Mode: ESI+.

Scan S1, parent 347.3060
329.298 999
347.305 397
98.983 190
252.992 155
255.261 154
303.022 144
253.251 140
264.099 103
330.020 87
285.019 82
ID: Ion formula probably C20H44O2P+. This scan alone may not settle the call. (p = 0.68). Retention time: 3.2 min.
Structure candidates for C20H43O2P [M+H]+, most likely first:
- didecylphosphinic acid, CCCCCCCCCCP(=O)(O)CCCCCCCCCC 0.24
- none of these 0.76

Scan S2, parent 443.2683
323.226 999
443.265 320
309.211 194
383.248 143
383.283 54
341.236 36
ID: Precursor loses C2H4O2 to 383.248. Formula candidates: C20H45O6P2+, score 0.08. Retention time: 3.2 min.

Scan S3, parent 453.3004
327.289 999 C20H39O3+
435.288 484 C22H44O6P+
127.016 39
165.032 37
368.289 32
ID: C22H46O7P+; most likely C22H45O7P as [M+H]+. No structure assigned. Class: Glycerophospholipids. (p = 0.84). Retention time: 3.2 min.
Structure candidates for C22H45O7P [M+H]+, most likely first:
- CCCCCCCCCCCCCCCCC(=O)OCC(O)COP(=O)(OC)OC (in silico) 0.15
- none of these 0.85

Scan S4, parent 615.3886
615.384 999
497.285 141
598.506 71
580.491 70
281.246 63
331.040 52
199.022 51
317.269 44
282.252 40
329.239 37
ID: Ion formula C34H56NaO8+; adduct and structure open. This ion alone may not settle the call. Retention time: 3.2 min.

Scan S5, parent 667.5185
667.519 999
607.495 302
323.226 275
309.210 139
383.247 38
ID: Precursor loses C2H4O2 to 607.495. Formula candidates: C38H72N2O5P+, score 0.10. Retention time: 3.2 min.

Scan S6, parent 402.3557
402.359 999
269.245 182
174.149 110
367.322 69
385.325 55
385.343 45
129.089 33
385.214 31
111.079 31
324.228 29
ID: Ion formula probably C23H48NO4+. This scan alone may not settle the call. Retention time: 3.2 min.

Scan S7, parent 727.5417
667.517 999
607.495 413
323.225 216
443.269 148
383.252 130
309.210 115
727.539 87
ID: Precursor loses C2H4O2 to 667.517. Formula candidates: C40H76N2O7P+, score 0.14. Retention time: 3.2 min.

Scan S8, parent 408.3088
149.023 999 C8H5O3+
391.285 607 C24H39O4+
167.034 147 C8H7O4+
279.159 107 C16H23O4+
408.312 89 C24H42NO4+ precursor
250.178 54
221.176 43 C11H25O4+
261.149 38
113.133 31
ID: C24H42NO4+; most likely C24H38O4 as [M+NH4]+. No structure assigned. Class: Benzene and substituted derivatives. (p = 0.87). Retention time: 3.3 min.
Structure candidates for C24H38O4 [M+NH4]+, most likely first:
- Bis(2-ethylhexyl) terephthalate, CCCCC(CC)COC(=O)c1ccc(C(=O)OCC(CC)CCCC)cc1 0.30
- bis(2-ethylhexyl) benzene-1,3-dicarboxylate, CCCCC(CC)COC(=O)c1cccc(C(=O)OCC(CC)CCCC)c1 0.09
- dioctyl benzene-1,4-dicarboxylate, CCCCCCCCOC(=O)c1ccc(C(=O)OCCCCCCCC)cc1 0.06
- bis(6-methylheptyl) benzene-1,3-dicarboxylate, CC(C)CCCCCOC(=O)c1cccc(C(=O)OCCCCCC(C)C)c1 0.04
- dioctyl benzene-1,3-dicarboxylate, CCCCCCCCOC(=O)c1cccc(C(=O)OCCCCCCCC)c1 0.04
- none of these 0.47

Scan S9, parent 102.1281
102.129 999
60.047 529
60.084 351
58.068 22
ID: Ion formula probably C6H16N+. Retention time: 3.4 min.

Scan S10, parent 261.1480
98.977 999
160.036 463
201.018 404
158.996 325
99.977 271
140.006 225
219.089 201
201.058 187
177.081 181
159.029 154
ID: No confident match or formula. Retention time: 3.4 min.

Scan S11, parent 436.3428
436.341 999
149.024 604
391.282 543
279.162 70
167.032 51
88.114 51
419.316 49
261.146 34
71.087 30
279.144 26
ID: Ion formula probably C26H46NO4+. This scan alone may not settle the call. Retention time: 3.4 min.

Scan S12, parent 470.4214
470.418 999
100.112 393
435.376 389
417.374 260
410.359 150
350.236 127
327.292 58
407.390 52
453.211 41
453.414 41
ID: Ion formula C28H56NO4+; adduct and structure open. This scan alone may not settle the call. Retention time: 3.4 min.

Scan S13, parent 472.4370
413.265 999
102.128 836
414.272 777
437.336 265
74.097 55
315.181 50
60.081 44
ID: Fragments with one fitting formula: 102.128 C6H16N+, 74.097 C4H12N+. Retention time: 3.4 min.

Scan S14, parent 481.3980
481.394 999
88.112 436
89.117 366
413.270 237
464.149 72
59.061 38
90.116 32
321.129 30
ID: Fragments with one fitting formula: 88.112 C5H14N+, 59.061 C2H7N2+. Retention time: 3.4 min.

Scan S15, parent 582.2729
565.247 999 C29H43O7P2+
509.184 328 C25H35O7P2+
582.272 215 C29H46NO7P2+ precursor
279.117 102 C22H15+
223.051 79 C11H12O3P+
453.121 53 C21H27O7P2+
215.146 43
ID: Ion formula probably C29H46NO7P2+. (p = 0.59). Retention time: 3.4 min.

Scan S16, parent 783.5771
393.300 999
783.576 525 C46H80NaO8+ precursor
413.265 505 C24H38NaO4+
ID: C46H80NaO8+; most likely C46H80O8 as [M+Na]+. No structure assigned. (p = 0.73). Retention time: 3.5 min.
Structure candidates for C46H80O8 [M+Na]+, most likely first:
- CC(CCC(=O)O)C1CCC2C3C(O)CC4CC(OC(=O)CCCCCCCCCCCCCCCCCCCCC(=O)O)CCC4(C)C3CC(O)C12C (in silico) 0.13
- none of these 0.87

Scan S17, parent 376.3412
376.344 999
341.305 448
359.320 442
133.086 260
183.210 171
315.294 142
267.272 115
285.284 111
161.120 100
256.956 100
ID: Ion formula probably C21H46NO4+. This scan alone may not settle the call. Retention time: 3.5 min.

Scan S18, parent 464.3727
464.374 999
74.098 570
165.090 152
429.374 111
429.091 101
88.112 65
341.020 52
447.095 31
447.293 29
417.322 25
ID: Ion formula probably C28H50NO4+. This scan alone may not settle the call. Retention time: 3.5 min.

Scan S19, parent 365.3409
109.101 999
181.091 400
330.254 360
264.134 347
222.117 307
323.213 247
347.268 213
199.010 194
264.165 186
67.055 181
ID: Ion formula probably C24H45O2+. Retention time: 3.6 min.

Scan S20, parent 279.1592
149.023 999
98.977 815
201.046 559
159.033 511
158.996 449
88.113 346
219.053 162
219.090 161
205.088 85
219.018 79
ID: Probably not a sample metabolite as such: calcium adduct ion, CaC10H27N2O4+. (p = 0.73). Retention time: 3.7 min.

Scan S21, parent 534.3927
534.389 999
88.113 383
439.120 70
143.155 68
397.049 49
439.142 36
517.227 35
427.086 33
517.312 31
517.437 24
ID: Fragments with one fitting formula: 143.155 C8H19N2+, 88.113 C5H14N+. Retention time: 3.7 min.

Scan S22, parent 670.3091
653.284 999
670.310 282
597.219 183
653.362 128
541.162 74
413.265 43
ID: Precursor loses NH3 to 653.284. Formula candidates: C36H45N3NaO8+, score 0.25; C36H43F3N3O6+, score 0.11. Retention time: 3.7 min.

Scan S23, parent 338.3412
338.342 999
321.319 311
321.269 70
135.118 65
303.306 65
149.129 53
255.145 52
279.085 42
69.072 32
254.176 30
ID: Ion formula C22H44NO+; adduct and structure open. This scan alone may not settle the call. Retention time: 3.7 min.

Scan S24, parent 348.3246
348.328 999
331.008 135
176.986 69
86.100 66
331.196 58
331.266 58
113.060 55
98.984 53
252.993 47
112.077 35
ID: Fragments with one fitting formula: 112.077 C6H10NO+. Retention time: 3.7 min.

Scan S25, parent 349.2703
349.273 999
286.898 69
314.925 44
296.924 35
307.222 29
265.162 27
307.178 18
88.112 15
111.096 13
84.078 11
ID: Precursor loses C3H6 to 307.222. Fragments with one fitting formula: 88.112 C5H14N+. Retention time: 3.7 min.

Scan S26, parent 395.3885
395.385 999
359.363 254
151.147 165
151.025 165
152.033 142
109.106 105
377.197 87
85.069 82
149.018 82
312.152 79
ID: Not annotated. Retention time: 3.7 min.

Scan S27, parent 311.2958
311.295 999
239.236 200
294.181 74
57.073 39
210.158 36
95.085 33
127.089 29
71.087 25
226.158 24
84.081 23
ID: Fragments with one fitting formula: 95.085 C7H11+, 84.081 C5H10N+. Retention time: 3.9 min.

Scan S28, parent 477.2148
435.171 999 C19H33O7P2+
477.219 639 C22H39O7P2+ precursor
229.003 512 C5H11O6P2+
183.041 226
165.030 129 C5H10O4P+
417.162 128 C19H31O6P2+
379.108 103 C15H25O7P2+
117.010 56
147.021 43 C5H8O3P+
ID: Ion formula probably C22H39O7P2+. Class: Benzene and substituted derivatives. (p = 0.74). Retention time: 3.9 min.

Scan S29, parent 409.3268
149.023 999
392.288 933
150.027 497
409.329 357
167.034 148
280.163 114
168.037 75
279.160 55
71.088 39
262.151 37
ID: Ion formula probably C23H46NaO4+. This ion alone may not settle the call. Retention time: 4.0 min.

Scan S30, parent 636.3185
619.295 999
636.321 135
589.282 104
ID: Precursor loses NH3 to 619.295. Retention time: 4.2 min.

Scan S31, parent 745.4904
219.174 999 C15H23O+
745.490 829 C44H65N4O6+ precursor
728.465 185 C44H62N3O6+
163.111 54 C11H15O+
672.403 37
ID: [M+NH4]+ of C44H61N3O6; best candidate, uncertain: CC(C)(C)c1cc(Cn2c(=O)n(Cc3cc(C(C)(C)C)c(O)c(C(C)(C)C)c3)c(=O)n(Cc3cc(C(C)(C)C)c(O)c(C(C)(C)C)c3)c2=O)ccc1O. Class: Benzene and substituted derivatives. (p = 0.67). Retention time: 4.2 min.
Structure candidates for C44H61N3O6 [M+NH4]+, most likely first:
- CC(C)(C)c1cc(Cn2c(=O)n(Cc3cc(C(C)(C)C)c(O)c(C(C)(C)C)c3)c(=O)n(Cc3cc(C(C)(C)C)c(O)c(C(C)(C)C)c3)c2=O)ccc1O 0.67
- none of these 0.33

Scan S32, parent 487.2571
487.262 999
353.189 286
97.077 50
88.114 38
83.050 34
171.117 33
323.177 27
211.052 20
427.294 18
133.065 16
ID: Fragments with one fitting formula: 171.117 C13H15+, 97.077 C5H9N2+, 83.050 C5H7O+. Retention time: 4.3 min.

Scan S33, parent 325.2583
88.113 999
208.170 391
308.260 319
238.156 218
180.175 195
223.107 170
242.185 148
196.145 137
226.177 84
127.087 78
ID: Fragments with one fitting formula: 88.113 C5H14N+. Retention time: 4.4 min.

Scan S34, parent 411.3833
411.384 999 C26H51O3+ precursor
109.102 666 C8H13+
393.373 173 C26H49O2+
127.112 149 C8H15O+
67.056 67
88.113 56
267.269 50 C18H35O+
81.072 28
394.297 27
57.073 22
ID: Ion formula probably C26H51O3+. This scan alone may not settle the call. (p = 0.78). Retention time: 4.5 min.
Structure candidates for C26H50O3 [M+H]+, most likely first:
- 4-(oxolan-2-yl)butan-2-yl octadecanoate, CCCCCCCCCCCCCCCCCC(=O)OC(C)CCC1CCCO1 0.09
- octyl (Z,12R)-12-hydroxyoctadec-9-enoate, CCCCCCCCOC(=O)CCCCCCCC=CCC(O)CCCCCC 0.06
- none of these 0.85

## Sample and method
Sample origin: Homo sapiens
Clinical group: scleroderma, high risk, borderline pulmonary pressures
Material: plasma
Method: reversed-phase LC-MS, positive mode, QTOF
Treatment: rest
Dataset: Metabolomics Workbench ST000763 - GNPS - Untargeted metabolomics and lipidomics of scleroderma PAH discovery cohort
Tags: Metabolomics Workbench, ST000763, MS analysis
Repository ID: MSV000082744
